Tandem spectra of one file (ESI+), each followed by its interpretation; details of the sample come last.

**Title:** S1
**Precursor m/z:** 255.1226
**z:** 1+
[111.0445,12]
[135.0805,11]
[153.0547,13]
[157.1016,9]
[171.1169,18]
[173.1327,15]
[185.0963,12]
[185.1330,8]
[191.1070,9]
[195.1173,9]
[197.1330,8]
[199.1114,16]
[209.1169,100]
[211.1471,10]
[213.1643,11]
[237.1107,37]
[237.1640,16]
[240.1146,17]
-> Composition C13H19O5+; not identified further. Retention 10.7 min.

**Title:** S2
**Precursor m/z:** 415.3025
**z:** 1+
[81.0706,24] = C6H9+
[89.0602,24]
[95.0861,22] = C7H11+
[99.0446,20] = C5H7O2+
[107.0858,23] = C8H11+
[109.1017,18] = C8H13+
[119.0859,61] = C9H11+
[121.0650,39] = C8H9O+
[121.1018,20] = C9H13+
[159.1170,17] = C12H15+
[165.0916,20] = C10H13O2+
[209.1166,38]
[231.1391,23]
[237.1118,25]
[271.1543,18]
[272.1581,37]
[357.1483,19]
[415.3042,100] = precursor
-> Likely formula C21H44O6 ([M+Na]+, ion C21H44NaO6+). Class: Organooxygen compounds. This ion alone may not settle the call. Confidence 0.88. Retention 10.7 min.

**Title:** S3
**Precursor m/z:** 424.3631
[85.1018,14] = C6H13+
[89.0603,100]
[133.0861,65]
[151.0966,4] = C6H15O4+
[177.1125,9]
[195.1228,5] = C8H19O5+
[239.1491,46] = C10H23O6+
[407.3376,19] = C22H47O6+ (NH3 lost)
-> [M+NH4]+ of C22H46O6; probably Laureth-5, CCCCCCCCCCCCOCCOCCOCCOCCOCCO or a near isomer. Confidence 0.81. Retention 10.8 min.
Chance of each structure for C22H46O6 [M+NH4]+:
- Laureth-5, CCCCCCCCCCCCOCCOCCOCCOCCOCCO: 0.81
- none of these: 0.19

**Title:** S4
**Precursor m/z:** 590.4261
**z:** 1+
[81.0707,9] = C6H9+
[85.1020,11] = C6H13+
[87.0449,9] = C4H7O2+
[89.0603,100]
[95.0863,9] = C7H11+
[97.0655,9] = C6H9O+
[107.0862,8] = C8H11+
[121.0650,32] = C8H9O+
[133.0862,65]
[135.0810,12] = C9H11O+
[147.0810,16] = C10H11O+
[149.0965,17] = C10H13O+
[163.1115,10] = C11H15O+
[165.0909,21] = C10H13O2+
[177.1125,12]
[247.2063,11] = C17H27O+
[291.2317,35]
[573.4003,14] = C31H57O9+ (NH3 lost)
-> [M+NH4]+ of C31H56O9; a weak lead is CCCCCCCCCc1ccc(OCCOCCOCCOCCOCCOCCOCCOCCO)cc1 or something close to it. Class: Phenol ethers. Confidence 0.52. Retention 10.7 min.
Chance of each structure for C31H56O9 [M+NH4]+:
- CCCCCCCCCc1ccc(OCCOCCOCCOCCOCCOCCOCCOCCO)cc1: 0.30
- CCCCCCC(C)(C)c1ccc(OCCOCCOCCOCCOCCOCCOCCOCCO)cc1: 0.20
- none of these: 0.50

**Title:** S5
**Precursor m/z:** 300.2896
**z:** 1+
[81.0705,15] = C6H9+
[83.0860,12] = C6H11+
[85.1018,15] = C6H13+
[89.0602,4]
[95.0859,29] = C7H11+
[97.1023,4] = C7H13+
[109.1016,15] = C8H13+
[123.1169,6] = C9H15+
[239.2367,5] = C16H31O+ (C2H7NO lost)
[282.2791,25] = C18H36NO+ (H2O lost)
[283.2633,88] = C18H35O2+ (NH3 lost)
[300.2898,100] = precursor
-> [M+H]+ of C18H37NO2; probably Palmitoylethanolamide, CCCCCCCCCCCCCCCC(=O)NCCO or a near isomer. Confidence 0.76. Retention 11.0 min.
Chance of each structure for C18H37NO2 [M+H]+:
- Palmitoylethanolamide, CCCCCCCCCCCCCCCC(=O)NCCO: 0.76
- 2-aminoethyl hexadecanoate, CCCCCCCCCCCCCCCC(=O)OCCN: 0.04
- none of these: 0.20

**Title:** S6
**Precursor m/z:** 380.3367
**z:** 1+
[85.1018,14] = C6H13+
[89.0603,100]
[107.0706,5] = C4H11O3+
[133.0860,44]
[151.0965,6] = C6H15O4+
[177.1122,9]
[195.1228,38] = C8H19O5+
[363.3105,37] = C20H43O5+ (NH3 lost)
-> [M+NH4]+ of C20H42O5; probably 3,6,9,12-Tetraoxatetracosan-1-ol, CCCCCCCCCCCCOCCOCCOCCOCCO or a near isomer. Class: Organooxygen compounds. Confidence 0.83. Retention 10.9 min.
Chance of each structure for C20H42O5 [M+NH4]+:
- 3,6,9,12-Tetraoxatetracosan-1-ol, CCCCCCCCCCCCOCCOCCOCCOCCO: 0.83
- 2-[2-[2-[2-(3-methylundecoxy)ethoxy]ethoxy]ethoxy]ethanol, CCCCCCCCC(C)CCOCCOCCOCCOCCO: 0.06
- none of these: 0.11

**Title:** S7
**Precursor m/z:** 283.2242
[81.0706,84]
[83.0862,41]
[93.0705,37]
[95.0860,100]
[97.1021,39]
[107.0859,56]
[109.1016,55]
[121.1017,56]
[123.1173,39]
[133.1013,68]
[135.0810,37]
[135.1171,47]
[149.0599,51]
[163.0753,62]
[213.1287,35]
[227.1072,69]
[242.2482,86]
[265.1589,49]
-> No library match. Formula: undetermined. By mass alone: 83.0862 C6H11+, 81.0706 C6H9+. Retention 10.7 min.

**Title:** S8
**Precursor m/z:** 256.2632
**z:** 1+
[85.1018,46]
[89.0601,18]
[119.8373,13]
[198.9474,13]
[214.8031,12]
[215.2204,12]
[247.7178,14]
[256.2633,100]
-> Composition C16H34NO+; not identified further. Retention 10.9 min.

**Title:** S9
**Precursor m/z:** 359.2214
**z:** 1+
[81.0706,28] = C6H9+
[93.0706,26] = C7H9+
[95.0858,33] = C7H11+
[107.0858,26] = C8H11+
[109.1017,27] = C8H13+
[119.0855,32] = C9H11+
[121.1016,43] = C9H13+
[133.1011,35] = C10H13+
[145.1017,29]
[147.1171,26] = C11H15+
[159.0803,42] = C11H11O+
[175.0756,31] = C11H11O2+
[277.2163,26] = C18H29O2+ (C4H2O2 lost)
[303.1589,51]
[323.1996,26]
[327.1957,23] = C21H27O3+ (CH4O lost)
[341.0534,26]
[359.2209,100] = precursor
-> Likely formula C22H30O4 ([M+H]+, ion C22H31O4+). Confidence 0.74. Retention 10.6 min.

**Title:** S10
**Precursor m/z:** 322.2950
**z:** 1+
[85.1018,17] = C6H13+
[89.0603,100]
[107.0706,6] = C4H11O3+
[133.0861,31]
[151.0965,87] = C6H15O4+
[305.2688,22] = C17H37O4+ (NH3 lost)
-> [M+NH4]+ of C17H36O4; a weak lead is 2-[2-(2-undecoxyethoxy)ethoxy]ethanol, CCCCCCCCCCCOCCOCCOCCO or something close to it. Class: Organooxygen compounds. Confidence 0.69. Retention 10.7 min.
Chance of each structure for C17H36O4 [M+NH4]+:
- 2-[2-(2-undecoxyethoxy)ethoxy]ethanol, CCCCCCCCCCCOCCOCCOCCO: 0.69
- 2-[2-[2-(9-methyldecoxy)ethoxy]ethoxy]ethanol, CC(C)CCCCCCCCOCCOCCOCCO: 0.07
- none of these: 0.24

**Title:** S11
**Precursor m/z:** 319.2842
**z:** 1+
[81.0704,16] = C6H9+
[85.1017,34] = C6H13+
[89.0603,100]
[95.0861,25] = C7H11+
[107.0860,20] = C8H11+
[109.1016,19] = C8H13+
[121.1011,11] = C9H13+
[133.0860,15]
[133.1010,11] = C10H13+
[151.0966,38] = C6H15O4+
[161.0960,10]
[185.1322,12]
[189.1273,15]
[203.1430,23]
[239.1193,19]
[265.1952,50]
[283.2056,56]
[301.1742,16]
-> Tentative composition C18H39O4+. Confidence 0.53. Retention 10.8 min.

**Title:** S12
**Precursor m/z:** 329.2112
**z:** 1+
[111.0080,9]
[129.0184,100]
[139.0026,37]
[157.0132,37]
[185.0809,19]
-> Composition C21H29O3+; not identified further. A better scan would help confirm this. Much of the strong signal is not assigned to this ion. Retention 10.7 min.

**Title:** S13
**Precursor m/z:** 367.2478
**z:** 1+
[153.0546,6] = C8H9O3+
[181.0495,4] = C9H9O4+
[209.1172,92] = C12H17O3+
[237.1120,100] = C13H17O4+
[255.1226,25] = C13H19O5+
[293.1746,17]
[311.1851,26]
-> Likely formula C21H34O5 ([M+H]+, ion C21H35O5+). Confidence 0.87. Retention 10.7 min.

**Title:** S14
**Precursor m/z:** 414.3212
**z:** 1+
[85.1018,19] = C6H13+
[89.0603,48]
[93.0704,9] = C7H9+
[99.0445,17] = C5H7O2+
[113.0059,9]
[121.0651,75] = C8H9O+
[133.0861,28]
[147.0807,7] = C10H11O+
[165.0911,45] = C10H13O2+
[177.1127,6]
[183.1018,5] = C10H15O3+
[209.1173,13] = C12H17O3+
[247.2057,5]
[271.1540,100] = C14H23O5+
[291.2320,7]
[397.2935,9]
-> Likely formula C23H40O5 ([M+NH4]+, ion C23H44NO5+). Confidence 0.99. Retention 10.7 min.
Chance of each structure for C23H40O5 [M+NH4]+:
- CCCCCCC(C)(C)c1ccc(OCCOCCOCCOCCO)cc1: 0.30
- none of these: 0.70

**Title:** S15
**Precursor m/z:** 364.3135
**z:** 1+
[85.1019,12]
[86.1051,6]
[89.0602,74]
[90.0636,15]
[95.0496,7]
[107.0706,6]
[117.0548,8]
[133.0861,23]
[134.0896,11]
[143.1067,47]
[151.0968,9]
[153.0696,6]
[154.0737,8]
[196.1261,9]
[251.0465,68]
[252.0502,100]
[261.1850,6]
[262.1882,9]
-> Composition C20H43O5+; not identified further. What was isolated is the M+1 isotope of that ion. Retention 10.9 min.

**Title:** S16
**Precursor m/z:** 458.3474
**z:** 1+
[81.0706,9] = C6H9+
[85.1018,26] = C6H13+
[89.0603,90]
[93.0705,15] = C7H9+
[95.0860,7] = C7H11+
[119.0860,7] = C9H11+
[121.0650,97] = C8H9O+
[121.1013,7] = C9H13+
[133.0860,68]
[135.0808,9] = C9H11O+
[147.0802,14] = C10H11O+
[149.0958,11] = C10H13O+
[165.0910,62] = C10H13O2+
[209.1170,25] = C12H17O3+
[247.2056,13] = C17H27O+
[291.2318,23]
[315.1802,100] = C16H27O6+
[441.3219,25] = C25H45O6+ (NH3 lost)
-> [M+NH4]+ of C25H44O6; a weak lead is CCCCCCCCCc1ccc(OCCOCCOCCOCCOCCO)cc1 or something close to it. Confidence 0.51. Retention 10.7 min.
Chance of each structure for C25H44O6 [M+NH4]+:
- CCCCCCC(C)(C)c1ccc(OCCOCCOCCOCCOCCO)cc1: 0.28
- CCCCCCCCCc1ccc(OCCOCCOCCOCCOCCO)cc1: 0.14
- none of these: 0.58

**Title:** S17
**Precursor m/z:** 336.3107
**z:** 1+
[85.1018,20] = C6H13+
[89.0603,100]
[95.0860,5] = C7H11+
[100.0762,14]
[107.0706,6] = C4H11O3+
[133.0861,28]
[151.0966,92] = C6H15O4+
[319.2834,17]
-> [M+NH4]+ of C18H38O4; probably Triethylene Glycol Monododecyl Ether, CCCCCCCCCCCCOCCOCCOCCO or a near isomer. Class: Organooxygen compounds. Confidence 0.71. Retention 10.8 min.
Chance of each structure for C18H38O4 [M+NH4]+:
- Triethylene Glycol Monododecyl Ether, CCCCCCCCCCCCOCCOCCOCCO: 0.71
- 2-[2-[2-(10-methylundecoxy)ethoxy]ethoxy]ethanol, CC(C)CCCCCCCCCOCCOCCOCCO: 0.06
- 2-[2-[2-(3-methylundecoxy)ethoxy]ethoxy]ethanol, CCCCCCCCC(C)CCOCCOCCOCCO: 0.05
- 2-[2-[2-(9-methylundecoxy)ethoxy]ethoxy]ethanol, CCC(C)CCCCCCCCOCCOCCOCCO: 0.04
- 2-[2-[2-(5-methylundecoxy)ethoxy]ethoxy]ethanol, CCCCCCC(C)CCCCOCCOCCOCCO: 0.03
- none of these: 0.11

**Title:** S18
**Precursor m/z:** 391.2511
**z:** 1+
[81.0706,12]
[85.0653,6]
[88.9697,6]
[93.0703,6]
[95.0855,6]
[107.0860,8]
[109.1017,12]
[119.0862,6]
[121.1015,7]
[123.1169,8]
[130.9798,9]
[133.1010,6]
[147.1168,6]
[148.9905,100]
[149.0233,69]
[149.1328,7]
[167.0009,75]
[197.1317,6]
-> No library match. Tentative formulas, best first: C20H39O5S+, score 0.84. The first would be C20H38O5S as [M+H]+. Assuming C20H39O5S+: assigned ions: 167.0009 C4H7O5S+, 149.1328 C11H17+, 148.9905 C4H5O4S+, 147.1168 C11H15+, 133.1010 C10H13+, 130.9798 C4H3O3S+, 123.1169 C9H15+, 121.1015 C9H13+, 119.0862 C9H11+, 109.1017 C8H13+, 107.0860 C8H11+, 95.0855 C7H11+, 93.0703 C7H9+, 88.9697 C2HO2S+, 85.0653 C5H9O+, 81.0706 C6H9+. Retention 10.9 min.

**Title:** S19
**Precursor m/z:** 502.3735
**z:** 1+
[85.1018,16] = C6H13+
[89.0603,100]
[93.0702,15] = C7H9+
[107.0859,9] = C8H11+
[119.0860,8] = C9H11+
[121.0650,79] = C8H9O+
[133.0860,67]
[135.0803,11] = C9H11O+
[147.0807,16] = C10H11O+
[149.0965,24] = C10H13O+
[165.0912,42] = C10H13O2+
[177.1127,16]
[209.1171,15] = C12H17O3+
[247.2052,12]
[291.2320,31]
[313.2736,25]
[359.2068,40] = C18H31O7+
[485.3495,16] = C27H49O7+ (NH3 lost)
-> [M+NH4]+ of C27H48O7; a weak lead is CCCCCCCCCc1ccc(OCCOCCOCCOCCOCCOCCO)cc1 or something close to it. Class: Benzene and substituted derivatives. Confidence 0.51. Retention 10.7 min.
Chance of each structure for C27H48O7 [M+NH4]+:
- CCCCCCC(C)(C)c1ccc(OCCOCCOCCOCCOCCOCCO)cc1: 0.21
- CCCCCCCCCc1ccc(OCCOCCOCCOCCOCCOCCO)cc1: 0.14
- none of these: 0.65

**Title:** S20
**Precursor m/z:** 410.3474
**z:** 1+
[85.1017,18] = C6H13+
[89.0602,100]
[133.0860,60]
[151.0965,4] = C6H15O4+
[177.1121,10]
[239.1487,27] = C10H23O6+
[243.2317,6]
[393.3207,29]
-> [M+NH4]+ of C21H44O6; a weak lead is 2-[2-[2-[2-(2-undecoxyethoxy)ethoxy]ethoxy]ethoxy]ethanol, CCCCCCCCCCCOCCOCCOCCOCCOCCO or something close to it. Class: Organooxygen compounds. Confidence 0.66. Retention 10.6 min.
Chance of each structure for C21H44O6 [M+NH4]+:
- 2-[2-[2-[2-(2-undecoxyethoxy)ethoxy]ethoxy]ethoxy]ethanol, CCCCCCCCCCCOCCOCCOCCOCCOCCO: 0.66
- CC(C)CCCCCCCCOCCOCCOCCOCCOCCO: 0.05
- none of these: 0.29

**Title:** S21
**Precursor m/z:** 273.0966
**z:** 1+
[81.0706,12] = C6H9+
[95.0863,15] = C7H11+
[105.0705,11] = C8H9+
[107.0863,12] = C8H11+
[121.1014,16] = C9H13+
[129.0184,100] = C5H5O4+
[133.1015,12] = C10H13+
[139.0028,19]
[145.1016,13]
[147.1171,14]
[151.0753,26] = C9H11O2+
[157.0132,20] = C6H5O5+
[157.1015,16]
[159.1170,11]
[171.1174,17]
[213.1275,11]
[215.1440,10]
[255.1749,26]
-> Tentative composition C12H17O7+. Confidence 0.52. Retention 10.8 min.
Chance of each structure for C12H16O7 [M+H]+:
- C=CCOC(=O)CC(O)(CC(=O)OCC=C)C(=O)O: 0.14
- none of these: 0.86

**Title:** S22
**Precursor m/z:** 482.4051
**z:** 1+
[85.1018,9] = C6H13+
[89.0603,100]
[133.0861,60]
[177.1122,16]
[283.1751,38] = C12H27O7+
[465.3785,7] = C25H53O7+ (NH3 lost)
-> Likely formula C25H52O7 ([M+NH4]+, ion C25H56NO7+). Class: Organooxygen compounds. Confidence 0.88. Retention 11.0 min.
Chance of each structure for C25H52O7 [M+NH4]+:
- CCCCCCCCCCCCCOCCOCCOCCOCCOCCOCCO: 0.27
- CCCCCCCCCCCC(C)OCCOCCOCCOCCOCCOCCO (in silico): 0.08
- none of these: 0.65

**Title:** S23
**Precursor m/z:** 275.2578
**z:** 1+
[85.1017,31] = C6H13+
[89.0603,100]
[107.0706,65] = C4H11O3+
-> [M+H]+ of C16H34O3; probably 2-(2-dodecoxyethoxy)ethanol, CCCCCCCCCCCCOCCOCCO or a near isomer. Class: Organooxygen compounds. Confidence 0.76. Retention 10.9 min.
Chance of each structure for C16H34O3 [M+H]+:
- 2-(2-dodecoxyethoxy)ethanol, CCCCCCCCCCCCOCCOCCO: 0.76
- none of these: 0.24

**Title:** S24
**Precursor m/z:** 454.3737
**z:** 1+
[85.1017,18] = C6H13+
[89.0603,100] = C4H9O2+
[133.0860,57] = C6H13O3+
[177.1123,14] = C8H17O4+
[243.2319,7] = C15H31O2+
[283.1751,19] = C12H27O7+
[437.3474,17] = C23H49O7+ (NH3 lost)
-> [M+NH4]+ of C23H48O7; a weak lead is CCCCCCCCCCCOCCOCCOCCOCCOCCOCCO or something close to it. Class: Organooxygen compounds. Confidence 0.66. Retention 10.6 min.
Chance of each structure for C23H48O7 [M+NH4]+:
- CCCCCCCCCCCOCCOCCOCCOCCOCCOCCO: 0.66
- none of these: 0.34

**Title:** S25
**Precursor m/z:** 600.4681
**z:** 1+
[85.1018,16] = C6H13+
[87.0447,6] = C4H7O2+
[89.0603,100] = C4H9O2+
[117.0913,7] = C6H13O2+
[133.0861,58] = C6H13O3+
[177.1122,18] = C8H17O4+
[257.2474,7] = C16H33O2+
[301.2736,4] = C18H37O3+
[583.4418,7] = C30H63O10+ (NH3 lost)
-> [M+NH4]+ of C30H62O10; a weak lead is CCCCCCCCCCOCC(C)OCC(C)OCCOCCOCCOCCOCCOCCOCCO or something close to it. Class: Organooxygen compounds. Confidence 0.52. Retention 10.8 min.
Chance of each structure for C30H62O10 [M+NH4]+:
- CCCCCCCCCCOCC(C)OCC(C)OCCOCCOCCOCCOCCOCCOCCO: 0.41
- Polidocanol, CCCCCCCCCCCCOCCOCCOCCOCCOCCOCCOCCOCCOCCO: 0.03
- none of these: 0.56

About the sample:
Source given for the study: environmental samples
Acquired on: Q Exactive
Preparation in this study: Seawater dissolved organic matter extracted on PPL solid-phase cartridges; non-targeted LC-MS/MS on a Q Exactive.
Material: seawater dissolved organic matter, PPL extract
Extract: PPL solid-phase extraction
Setting: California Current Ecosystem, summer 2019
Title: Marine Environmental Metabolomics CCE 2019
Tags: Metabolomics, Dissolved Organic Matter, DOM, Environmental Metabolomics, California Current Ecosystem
